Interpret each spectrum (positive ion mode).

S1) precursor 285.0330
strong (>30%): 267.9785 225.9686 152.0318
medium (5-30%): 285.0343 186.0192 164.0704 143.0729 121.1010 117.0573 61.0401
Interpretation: The ion is C9H14N2NaO3S2+. Another ion of the same compound would help confirm this. Much of the strong signal is not assigned to this ion. It comes off at 2.7 min.

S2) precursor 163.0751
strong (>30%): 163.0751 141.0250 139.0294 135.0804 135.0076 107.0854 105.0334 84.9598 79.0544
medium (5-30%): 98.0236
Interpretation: Precursor loses CO to 135.0804. By mass alone: 135.0804 C9H11O+, 107.0854 C8H11+, 79.0544 C6H7+. It comes off at 2.9 min.

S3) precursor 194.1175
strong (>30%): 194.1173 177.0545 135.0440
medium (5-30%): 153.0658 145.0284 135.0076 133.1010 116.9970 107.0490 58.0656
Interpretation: Likely formula C11H15NO2 ([M+H]+, ion C11H16NO2+). It comes off at 2.9 min.
Peaks: 58.0656 C3H8N+ | 107.0490 C7H7O+ | 133.1010 C10H13+ | 135.0440 C8H7O2+ | 194.1173 precursor

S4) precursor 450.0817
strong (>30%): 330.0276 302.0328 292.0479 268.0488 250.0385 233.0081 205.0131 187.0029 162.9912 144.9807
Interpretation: Candidate ion formulas, none certain: C15H22N3O9P2+ (score 0.13, explains 100%). It comes off at 2.6 min.

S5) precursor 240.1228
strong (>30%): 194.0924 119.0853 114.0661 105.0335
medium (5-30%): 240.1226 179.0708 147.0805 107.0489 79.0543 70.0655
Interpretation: Tentative composition C12H18NO4+. It comes off at 2.6 min.
Peaks: 70.0655 C4H8N+ | 79.0543 C6H7+ | 105.0335 C7H5O+ | 107.0489 C7H7O+ | 119.0853 C9H11+ | 147.0805 C10H11O+ | 179.0708 C10H11O3+ | 240.1226 precursor

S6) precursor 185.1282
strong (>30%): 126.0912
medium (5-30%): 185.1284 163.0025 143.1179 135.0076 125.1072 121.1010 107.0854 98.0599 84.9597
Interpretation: Likely formula C9H16N2O2 ([M+H]+, ion C9H17N2O2+). It comes off at 2.6 min.
Candidates for C9H16N2O2 [M+H]+, with the chance of each: N-[3-(2-oxopyrrolidin-1-yl)propyl]acetamide, CC(=O)NCCCN1CCCC1=O 0.46 | other 0.54
Peaks: 98.0599 C5H8NO+ | 107.0854 C8H11+ | 125.1072 C7H13N2+ | 126.0912 C7H12NO+ | 143.1179 C7H15N2O+ | 185.1284 precursor

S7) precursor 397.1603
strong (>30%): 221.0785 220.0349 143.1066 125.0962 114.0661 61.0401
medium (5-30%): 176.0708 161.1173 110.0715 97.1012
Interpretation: By mass alone: 161.1173 C8H17O3+, 143.1066 C8H15O2+, 125.0962 C8H13O+, 114.0661 C4H8N3O+, 97.1012 C7H13+. It comes off at 2.6 min.

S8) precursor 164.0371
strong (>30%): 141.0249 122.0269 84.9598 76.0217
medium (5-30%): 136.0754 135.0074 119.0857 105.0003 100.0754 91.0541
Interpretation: Likely formula C5H9NO3S ([M+H]+, ion C5H10NO3S+). It comes off at 2.7 min.

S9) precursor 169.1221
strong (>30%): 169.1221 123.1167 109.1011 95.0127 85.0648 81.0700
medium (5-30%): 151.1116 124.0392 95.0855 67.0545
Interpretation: The ion at 85.0648 would be the monomer if this is a proton-bound dimer. Precursor loses H2O to 151.1116, CH2O2 to 123.1167, C2H4O2 to 109.1011. By mass alone: 151.1116 C10H15O+, 123.1167 C9H15+, 109.1011 C8H13+, 95.0855 C7H11+, 85.0648 C5H9O+, 81.0700 C6H9+, 67.0545 C5H7+. It comes off at 2.6 min.

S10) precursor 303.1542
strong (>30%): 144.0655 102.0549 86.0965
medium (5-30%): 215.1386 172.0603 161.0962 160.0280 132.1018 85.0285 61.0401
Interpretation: Likely formula C13H22N2O6 ([M+H]+, ion C13H23N2O6+). Likely class: Carboxylic acids and derivatives. It comes off at 2.7 min.
Peaks: 85.0285 C4H5O2+ | 86.0965 C5H12N+ | 102.0549 C4H8NO2+ | 132.1018 C6H14NO2+ | 144.0655 C6H10NO3+ | 161.0962 C11H13O+ | 172.0603 C7H10NO4+ | 215.1386 C10H19N2O3+

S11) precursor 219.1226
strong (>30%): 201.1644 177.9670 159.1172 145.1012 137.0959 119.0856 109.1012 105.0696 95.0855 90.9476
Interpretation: The ion is C10H19O5+. This scan alone may not settle the call. Much of the strong signal is not assigned to this ion. It comes off at 2.7 min.

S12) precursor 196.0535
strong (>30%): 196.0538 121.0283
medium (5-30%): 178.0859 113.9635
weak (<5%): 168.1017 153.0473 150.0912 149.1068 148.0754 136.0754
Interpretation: No annotation. It comes off at 2.7 min.

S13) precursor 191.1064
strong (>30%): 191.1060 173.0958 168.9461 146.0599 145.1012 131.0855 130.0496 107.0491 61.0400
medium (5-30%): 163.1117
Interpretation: Precursor loses H2O to 173.0958, CO to 163.1117, CH2O2 to 145.1012, C2H4O2 to 131.0855. By mass alone: 163.1117 C11H15O+, 145.1012 C11H13+, 131.0855 C10H11+, 107.0491 C7H7O+. It comes off at 2.8 min.

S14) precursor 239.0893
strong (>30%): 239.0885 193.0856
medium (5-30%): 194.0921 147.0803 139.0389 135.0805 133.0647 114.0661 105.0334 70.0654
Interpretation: Candidate ion formulas, none certain: C6H16N4O4P+ (score 0.22, explains 90%). By mass alone: 114.0661 C4H8N3O+, 70.0654 C4H8N+. Commonly read as 70.0654 (proline immonium), though other structures fit. It comes off at 2.7 min.

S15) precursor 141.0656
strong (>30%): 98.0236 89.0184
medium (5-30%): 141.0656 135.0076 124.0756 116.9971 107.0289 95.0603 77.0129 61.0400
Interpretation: Likely formula C6H8N2O2 ([M+H]+, ion C6H9N2O2+). It comes off at 2.8 min.
Peaks: 77.0129 C4HN2+ | 95.0603 C5H7N2+ | 98.0236 C4H4NO2+ | 141.0656 precursor

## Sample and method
Sample origin: Homo sapiens
MS platform: Q Exactive
Study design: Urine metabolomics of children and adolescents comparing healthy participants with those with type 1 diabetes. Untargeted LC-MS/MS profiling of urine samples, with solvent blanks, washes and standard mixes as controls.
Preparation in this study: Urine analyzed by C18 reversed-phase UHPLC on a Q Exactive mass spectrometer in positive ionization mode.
Clinical group: type 1 diabetes
Method: C18 RP-UHPLC positive mode, Q Exactive
Material: urine
Dataset: SEED Grants - - Urine
Repository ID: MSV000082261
